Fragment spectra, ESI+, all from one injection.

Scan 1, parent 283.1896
67.0543(309) = C5H7+
81.0698(370) = C6H9+
95.0854(769) = C7H11+ (loss of C9H16O4)
98.0599(224)
109.1010(355) = C8H13+ (loss of C8H14O4)
113.0595(291) = C6H9O2+ (loss of C10H18O2)
135.1166(306) = C10H15+ (loss of C6H12O4)
153.1271(292) = C10H17O+ (loss of C6H10O3)
155.1063(473) = C9H15O2+ (loss of C7H12O2)
243.2063(1000)
247.1689(314) = C16H23O2+ (loss of 2 H2O)
254.2474(242)
265.1797(369) = C16H25O3+ (loss of H2O)
265.2158(350)
Assignment: Ion formula C16H27O4+; adduct and structure open. Estimated probability 0.94. Retention 319 s.

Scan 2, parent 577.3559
89.0597(10)
447.2928(13)
487.3240(16)
505.3345(510) = C24H50NaO9+ (loss of C3H4O2)
506.3379(64)
577.3551(1000) = precursor
Assignment: C27H54NaO11+; most likely C27H54O11 as [M+Na]+. No structure assigned. A better scan would help confirm this. Estimated probability 0.89. Retention 312 s.
Candidates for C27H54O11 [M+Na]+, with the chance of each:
CC(O)COC(C)COC(C)COC(C)COC(C)COC(C)COC(C)COC(C)COCCC(=O)O, p=20%
CC(CO)OCC(C)OCC(C)OCC(C)OCC(C)OCC(C)OCC(C)OCC(C)OCCC(=O)O (in silico), p=4%
other, p=76%

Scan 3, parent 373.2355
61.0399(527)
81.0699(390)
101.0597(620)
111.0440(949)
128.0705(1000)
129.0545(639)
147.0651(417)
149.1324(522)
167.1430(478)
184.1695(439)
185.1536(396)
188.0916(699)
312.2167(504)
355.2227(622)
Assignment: By mass alone: 167.1430 C11H19O+, 149.1324 C11H17+, 147.0651 C6H11O4+, 129.0545 C6H9O3+, 128.0705 C6H10NO2+, 111.0440 C6H7O2+, 101.0597 C5H9O2+, 81.0699 C6H9+. Formula: undetermined. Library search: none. Retention 310 s.

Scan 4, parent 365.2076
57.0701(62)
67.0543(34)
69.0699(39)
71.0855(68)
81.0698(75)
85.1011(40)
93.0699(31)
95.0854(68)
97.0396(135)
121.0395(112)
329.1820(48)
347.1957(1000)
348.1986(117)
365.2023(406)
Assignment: Tentative formulas, best first: C19H29N2O5+, score 0.79. If right, neutral C19H28N2O5, [M+H]+. Under C19H29N2O5+: assigned ions: 347.1957 C19H27N2O4+, 121.0395 C6H5N2O+, 97.0396 C4H5N2O+, 95.0854 C7H11+, 81.0698 C6H9+, 71.0855 C5H11+, 57.0701 C4H9+. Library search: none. Retention 320 s.

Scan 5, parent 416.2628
81.0699(532) = C6H9+
83.0855(445) = C6H11+
90.0549(573) = C3H8NO2+
93.0698(358) = C7H9+
95.0855(503) = C7H11+
97.1011(455) = C7H13+
107.0855(385) = C8H11+
109.1011(368) = C8H13+
111.0440(404) = C6H7O2+
125.0960(592) = C8H13O+
189.1121(1000) = C9H17O4+
259.1730(393)
297.2421(610) = C18H33O3+ (loss of C3H5NO4)
398.2523(565) = C21H36NO6+ (loss of H2O)
Assignment: Ion formula probably C21H38NO7+. Estimated probability 0.54. Retention 318 s.

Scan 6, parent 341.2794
70.0651(53) = C4H8N+
81.0698(54) = C6H9+
95.0854(93) = C7H11+
121.1011(42) = C9H13+
125.0959(51) = C8H13O+
141.1272(73) = C9H17O+
183.1377(62) = C11H19O2+ (loss of C8H18N2O)
185.1284(72) = C9H17N2O2+ (loss of C10H20O)
189.1120(101)
238.2163(74) = C15H28NO+ (loss of C4H9NO2)
249.1846(63) = C16H25O2+ (loss of C3H12N2O)
301.0750(110)
324.2170(49)
341.2793(1000) = precursor
Assignment: Ion formula probably C19H37N2O3+. A better scan would help confirm this. Estimated probability 0.87. Retention 299 s.

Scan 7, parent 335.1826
69.0699(43) = C5H9+
81.0698(51) = C6H9+
93.0698(51) = C7H9+
95.0854(53) = C7H11+
101.0597(130) = C5H9O2+
107.0854(49) = C8H11+
111.0440(128) = C6H7O2+
129.0545(148) = C6H9O3+
135.1167(63) = C10H15+
147.0651(126) = C6H11O4+ (loss of C11H17NaO)
153.1272(76) = C10H17O+ (loss of C7H11NaO4)
171.1377(65) = C10H19O2+ (loss of C7H9NaO3)
317.1806(58)
335.1826(1000) = precursor
Assignment: C17H28NaO5+; most likely C17H28O5 as [M+Na]+. No structure assigned. A better scan would help confirm this. Estimated probability 0.75. Retention 301 s.

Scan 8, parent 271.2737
72.0808(31)
81.0698(39)
95.0855(47) = C7H11+ (loss of C9H24N2O)
137.1325(33)
183.1742(23)
240.2320(1000) = C15H30NO+ (loss of CH5N)
241.2353(88)
254.2477(140) = C16H32NO+ (loss of NH3)
271.2741(520) = precursor
Assignment: [M+H]+ of C16H34N2O; a weak lead is N-[3-(methylamino)propyl]dodecanamide, CCCCCCCCCCCC(=O)NCCCNC or something close to it. Estimated probability 0.66. Retention 308 s.
Candidates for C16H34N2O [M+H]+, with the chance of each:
N-[3-(methylamino)propyl]dodecanamide, CCCCCCCCCCCC(=O)NCCCNC, p=66%
other, p=34%

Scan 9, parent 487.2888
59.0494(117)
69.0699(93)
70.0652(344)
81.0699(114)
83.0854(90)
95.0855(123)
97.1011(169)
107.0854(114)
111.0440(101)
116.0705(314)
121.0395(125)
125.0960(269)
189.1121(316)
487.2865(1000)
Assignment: By mass alone: 125.0960 C8H13O+, 116.0705 C5H10NO2+, 111.0440 C6H7O2+, 107.0854 C8H11+, 97.1011 C7H13+, 95.0855 C7H11+, 83.0854 C6H11+, 81.0699 C6H9+, 70.0652 C4H8N+, 69.0699 C5H9+, 59.0494 C3H7O+. Formula: undetermined. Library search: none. Retention 307 s.

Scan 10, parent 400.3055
69.0699(84) = C5H9+
81.0698(108) = C6H9+
83.0855(111) = C6H11+
86.0963(96) = C5H12N+
93.0698(76) = C7H9+
95.0855(105) = C7H11+
100.0756(90) = C5H10NO+
109.1012(84) = C8H13+
111.0440(94) = C6H7O2+
128.0705(84) = C6H10NO2+
166.1224(87) = C10H16NO+
175.0967(94) = C8H15O4+
184.1331(271) = C10H18NO2+
230.1385(1000) = C11H20NO4+ (loss of C11H22O)
Assignment: Ion formula probably C22H42NO5+. Estimated probability 0.86. Retention 317 s.

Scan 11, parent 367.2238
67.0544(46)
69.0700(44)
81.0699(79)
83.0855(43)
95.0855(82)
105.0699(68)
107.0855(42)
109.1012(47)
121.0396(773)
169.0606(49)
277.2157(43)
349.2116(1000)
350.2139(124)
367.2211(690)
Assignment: By mass alone: 105.0699 C8H9+, 95.0855 C7H11+, 81.0699 C6H9+. Formula: undetermined. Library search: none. Retention 311 s.

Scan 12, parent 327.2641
67.0543(155) = C5H7+
76.0393(189) = C2H6NO2+
81.0698(248) = C6H9+
85.0283(170) = C4H5O2+
95.0854(329) = C7H11+
98.0600(160) = C5H8NO+
109.1011(184) = C8H13+
116.0705(176) = C5H10NO2+
121.1010(162) = C9H13+
135.1167(151) = C10H15+ (loss of C8H20N2O3)
182.1902(169) = C12H24N+ (loss of C6H11NO3)
200.2007(207) = C12H26NO+ (loss of C6H9NO2)
267.1951(425) = C16H27O3+ (loss of C2H8N2)
327.2639(1000) = precursor
Assignment: Ion formula probably C18H35N2O3+. Estimated probability 0.83. Retention 298 s.

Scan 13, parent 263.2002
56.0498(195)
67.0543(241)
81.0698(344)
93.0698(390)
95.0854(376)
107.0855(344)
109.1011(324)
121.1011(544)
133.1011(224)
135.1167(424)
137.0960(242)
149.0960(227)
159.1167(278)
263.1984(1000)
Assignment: By mass alone: 159.1167 C12H15+, 149.0960 C10H13O+, 137.0960 C9H13O+, 135.1167 C10H15+, 133.1011 C10H13+, 121.1011 C9H13+, 109.1011 C8H13+, 107.0855 C8H11+, 95.0854 C7H11+, 93.0698 C7H9+, 81.0698 C6H9+, 67.0543 C5H7+, 56.0498 C3H6N+. Formula: undetermined. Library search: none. Retention 319 s.

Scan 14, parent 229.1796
67.0543(149) = C5H7+ (loss of C8H18O3)
69.0699(204) = C5H9+ (loss of C8H16O3)
71.0491(120) = C4H7O+ (loss of C9H18O2)
81.0698(428) = C6H9+ (loss of C7H16O3)
83.0854(554) = C6H11+ (loss of C7H14O3)
95.0854(863) = C7H11+ (loss of C6H14O3)
97.1011(150) = C7H13+ (loss of C6H12O3)
109.1011(680) = C8H13+ (loss of C5H12O3)
123.1166(132) = C9H15+ (loss of C4H10O3)
135.1167(166) = C10H15+ (loss of C3H10O3)
165.1636(314) = C12H21+ (loss of CH2O2 + H2O)
169.0858(161)
175.1479(399) = C13H19+ (loss of 3 H2O)
229.1788(1000) = precursor
Assignment: C13H25O3+; most likely C13H24O3 as [M+H]+. No structure assigned. Estimated probability 0.88. Retention 318 s.
Candidates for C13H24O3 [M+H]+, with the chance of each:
12-keto tridecanoic acid, CC(=O)CCCCCCCCCCC(=O)O, p=15%
other, p=85%

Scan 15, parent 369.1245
67.0543(32) = C5H7+
69.0699(17) = C5H9+
70.0651(19)
81.0698(34) = C6H9+
83.0855(18) = C6H11+
93.0698(24) = C7H9+
95.0854(65) = C7H11+
107.0854(22) = C8H11+
109.1011(38) = C8H13+
121.1010(21) = C9H13+
261.0672(358) = C14H14O3P+ (loss of C7H8O)
262.0706(28)
351.2182(17)
369.1245(1000) = precursor
Assignment: C21H22O4P+; most likely C21H21O4P as [M+H]+. No structure assigned. Estimated probability 0.75. Retention 316 s.
Candidates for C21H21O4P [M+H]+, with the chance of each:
1-bis(4-methoxyphenyl)phosphoryl-4-methoxybenzene, COc1ccc(P(=O)(c2ccc(OC)cc2)c2ccc(OC)cc2)cc1, p=32%
1-bis(2-methoxyphenyl)phosphoryl-2-methoxybenzene, COc1ccccc1P(=O)(c1ccccc1OC)c1ccccc1OC, p=4%
other, p=64%

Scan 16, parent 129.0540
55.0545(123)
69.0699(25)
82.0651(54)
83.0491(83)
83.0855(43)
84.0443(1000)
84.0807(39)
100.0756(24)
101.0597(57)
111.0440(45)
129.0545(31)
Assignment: C6H9O3+; most likely C6H8O3 as [M+H]+. No structure assigned. Much of the strong signal is not assigned to this ion. Retention 304 s.

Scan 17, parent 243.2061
61.0398(84)
69.0699(33) = C5H9+ (loss of C8H18N2O2)
81.0698(44) = C6H9+ (loss of C7H18N2O2)
83.0854(35) = C6H11+ (loss of C7H16N2O2)
90.0549(49) = C3H8NO2+ (loss of C10H19N)
95.0854(57) = C7H11+ (loss of C6H16N2O2)
97.1011(33) = C7H13+ (loss of C6H14N2O2)
109.1011(34) = C8H13+ (loss of C5H14N2O2)
156.1745(327) = C10H22N+ (loss of C3H5NO2)
199.1805(51) = C11H23N2O+ (loss of C2H4O)
201.2404(102)
214.2162(37)
225.1964(99) = C13H25N2O+ (loss of H2O)
243.2064(1000) = precursor
Assignment: Ion formula probably C13H27N2O2+. Estimated probability 0.59. Retention 320 s.

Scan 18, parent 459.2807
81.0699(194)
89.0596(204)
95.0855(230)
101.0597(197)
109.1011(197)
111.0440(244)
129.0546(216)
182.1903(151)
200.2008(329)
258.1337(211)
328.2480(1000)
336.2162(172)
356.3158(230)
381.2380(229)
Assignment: By mass alone: 129.0546 C6H9O3+, 111.0440 C6H7O2+, 109.1011 C8H13+, 101.0597 C5H9O2+, 95.0855 C7H11+, 89.0596 C4H9O2+, 81.0699 C6H9+. Tentative formulas, best first: C21H39N4O7+, score 0.25. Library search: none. Retention 300 s.

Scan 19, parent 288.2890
57.0701(56) = C4H9+
69.0699(36) = C5H9+
71.0855(42) = C5H11+
81.0698(37) = C6H9+
83.0854(31) = C6H11+
88.0756(41) = C4H10NO+
95.0854(39) = C7H11+ (loss of C10H27NO2)
102.0913(34) = C5H12NO+ (loss of C12H26O)
106.0862(116) = C4H12NO2+ (loss of C13H26)
120.1018(58) = C5H14NO2+ (loss of C12H24)
217.1947(32)
229.1946(29)
235.2053(32)
288.2892(1000) = precursor
Assignment: Ion formula probably C17H38NO2+. Estimated probability 0.68. Retention 314 s.
Candidates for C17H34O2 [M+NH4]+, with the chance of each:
FA 17:0, CCCCCCCCCCCCCCCCC(=O)O, p=30%
Methyl hexadecanoate, CCCCCCCCCCCCCCCC(=O)OC, p=11%
other, p=59%

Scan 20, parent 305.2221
56.0497(594) = C3H6N+
67.0543(336) = C5H7+
69.0699(269) = C5H9+
81.0698(404) = C6H9+
93.0698(385) = C7H9+
95.0854(356) = C7H11+
107.0854(413) = C8H11+ (loss of C10H18N2O2)
109.1011(1000) = C8H13+ (loss of C10H16N2O2)
113.0595(899) = C6H9O2+ (loss of C12H20N2)
119.0854(209) = C9H11+ (loss of C9H18N2O2)
137.0959(696) = C9H13O+ (loss of C9H16N2O)
227.1791(299) = C17H23+ (loss of CH6N2O2)
245.1899(244) = C17H25O+ (loss of CH4N2O)
262.2162(963) = C17H28NO+ (loss of HNCO)
Assignment: Ion formula probably C18H29N2O2+. Estimated probability 0.58. Retention 320 s.

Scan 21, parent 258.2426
57.0701(51) = C4H9+
58.0654(76) = C3H8N+
69.0699(49) = C5H9+ (loss of C10H23NO2)
81.0698(73) = C6H9+ (loss of C9H23NO2)
95.0854(67) = C7H11+ (loss of C8H21NO2)
104.0705(138) = C4H10NO2+ (loss of C11H22)
131.0855(53)
199.1690(676) = C12H23O2+ (loss of C3H9N)
200.1724(46)
212.2006(67) = C13H26NO+ (loss of C2H6O)
213.1639(55)
240.1956(104)
241.1588(65)
258.2427(1000) = precursor
Assignment: Ion formula probably C15H32NO2+. Estimated probability 0.89. Retention 300 s.
Candidates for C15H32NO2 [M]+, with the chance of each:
Decanoylcholine, CCCCCCCCCC(=O)OCC[N+](C)(C)C, p=20%
other, p=80%

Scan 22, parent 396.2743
70.0652(229)
81.0699(195) = C6H9+
83.0854(232) = C6H11+
93.0698(188) = C7H9+
95.0491(181) = C6H7O+
95.0855(233) = C7H11+
107.0854(214) = C8H11+
109.1011(193) = C8H13+
125.0960(263) = C8H13O+
193.1222(288) = C12H17O2+
211.1326(537) = C12H19O3+ (loss of C10H19NO2)
275.2004(182) = C18H27O2+ (loss of C4H11NO3)
293.2108(1000) = C18H29O3+ (loss of C4H9NO2)
311.2214(457) = C18H31O4+ (loss of C4H7NO)
Assignment: Ion formula probably C22H38NO5+. Estimated probability 0.82. Retention 302 s.

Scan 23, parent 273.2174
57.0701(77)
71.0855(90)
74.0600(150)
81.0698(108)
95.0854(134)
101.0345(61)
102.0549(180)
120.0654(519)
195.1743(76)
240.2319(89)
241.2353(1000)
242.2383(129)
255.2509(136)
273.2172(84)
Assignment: Ion formula probably C14H29N2O3+. Retention 306 s.

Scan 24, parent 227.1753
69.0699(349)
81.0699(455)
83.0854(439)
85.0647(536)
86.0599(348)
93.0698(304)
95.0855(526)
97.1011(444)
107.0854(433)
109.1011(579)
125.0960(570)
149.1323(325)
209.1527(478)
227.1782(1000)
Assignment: By mass alone: 149.1323 C11H17+, 125.0960 C8H13O+, 109.1011 C8H13+, 107.0854 C8H11+, 97.1011 C7H13+, 95.0855 C7H11+, 93.0698 C7H9+, 86.0599 C4H8NO+, 85.0647 C5H9O+, 83.0854 C6H11+, 81.0699 C6H9+, 69.0699 C5H9+. Tentative formulas, best first: C12H23N2O2+, score 0.36. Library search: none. Retention 311 s.

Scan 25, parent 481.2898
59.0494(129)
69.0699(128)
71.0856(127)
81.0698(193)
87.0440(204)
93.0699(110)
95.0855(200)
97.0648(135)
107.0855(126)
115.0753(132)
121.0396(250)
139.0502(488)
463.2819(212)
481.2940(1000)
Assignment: By mass alone: 139.0502 C6H7N2O2+, 115.0753 C6H11O2+, 107.0855 C8H11+, 97.0648 C6H9O+, 95.0855 C7H11+, 93.0699 C7H9+, 87.0440 C4H7O2+, 81.0698 C6H9+, 71.0856 C5H11+, 69.0699 C5H9+, 59.0494 C3H7O+. Formula: undetermined. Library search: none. Retention 302 s.

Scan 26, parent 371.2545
67.0543(382) = C5H7+
69.0699(349) = C5H9+
70.0651(331) = C4H8N+
81.0698(467) = C6H9+
89.0596(372)
95.0854(581) = C7H11+
98.0600(459) = C5H8NO+
109.1011(341) = C8H13+
112.0756(806) = C6H10NO+
188.0916(1000) = C8H14NO4+ (loss of C11H21NO)
292.2268(345) = C18H30NO2+ (loss of CH5NO3)
310.2374(366) = C18H32NO3+ (loss of CH3NO2)
328.2477(838) = C18H34NO4+ (loss of HNCO)
353.2430(358) = C19H33N2O4+ (loss of H2O)
Assignment: Ion formula probably C19H35N2O5+. The call may need more than this one scan. Estimated probability 0.53. Retention 312 s.

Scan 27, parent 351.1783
71.0491(112) = C4H7O+
81.0698(128) = C6H9+
93.0698(105) = C7H9+
95.0854(130) = C7H11+
99.0440(425) = C5H7O2+
101.0596(120) = C5H9O2+
107.0854(104) = C8H11+
109.1011(93) = C8H13+
123.0803(81) = C8H11O+
267.1952(152) = C16H27O3+ (loss of CHNaO3)
315.1573(86)
333.1725(82)
333.2133(117)
351.1772(1000) = precursor
Assignment: Ion formula probably C17H28NaO6+. This ion alone may not settle the call. Estimated probability 0.66. Retention 302 s.

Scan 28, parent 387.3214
72.0808(93) = C4H10N+
81.0698(95) = C6H9+
95.0854(94) = C7H11+
98.0600(94) = C5H8NO+
111.0440(99) = C6H7O2+
118.0861(135) = C5H12NO2+
170.1174(290) = C9H16NO2+
216.1228(703) = C10H18NO4+ (loss of C11H25N)
217.1263(116)
230.1384(109) = C11H20NO4+ (loss of C10H23N)
240.2320(262) = C15H30NO+ (loss of C6H13NO3)
266.2476(344) = C17H32NO+ (loss of C4H11NO3)
284.2580(1000) = C17H34NO2+ (loss of C4H9NO2)
285.2613(101)
Assignment: Ion formula probably C21H43N2O4+. Estimated probability 0.68. Retention 302 s.

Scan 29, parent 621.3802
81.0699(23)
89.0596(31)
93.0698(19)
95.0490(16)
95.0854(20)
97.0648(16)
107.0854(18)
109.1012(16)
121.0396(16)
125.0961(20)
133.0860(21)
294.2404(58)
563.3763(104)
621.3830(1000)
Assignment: By mass alone: 133.0860 C6H13O3+, 125.0961 C8H13O+, 109.1012 C8H13+, 107.0854 C8H11+, 97.0648 C6H9O+, 95.0854 C7H11+, 95.0490 C6H7O+, 93.0698 C7H9+, 89.0596 C4H9O2+, 81.0699 C6H9+. Formula: undetermined. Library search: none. Retention 319 s.

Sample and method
Source given for the study: built environment
Instrument: Q Exactive
Run details: extract: 50% ethanol; setting: research building; method: C18 positive ESI Q Exactive Plus; surface location: door_handle_lab; material: metal surface swab
Title: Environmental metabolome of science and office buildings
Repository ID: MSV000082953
